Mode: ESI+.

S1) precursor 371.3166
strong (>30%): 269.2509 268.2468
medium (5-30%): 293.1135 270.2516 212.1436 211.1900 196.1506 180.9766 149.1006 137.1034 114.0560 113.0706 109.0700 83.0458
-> Fragments with one fitting formula: 114.0560 C5H8NO2+, 113.0706 C5H9N2O+. RT = 304 s

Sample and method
Species: Homo sapiens
Mass spectrometer: maXis
Material: mouth rinse
Method: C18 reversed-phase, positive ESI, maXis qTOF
Dataset: Cross Sectional CF Sputum Samples
Keywords: cystic fibrosis, sputum
Repository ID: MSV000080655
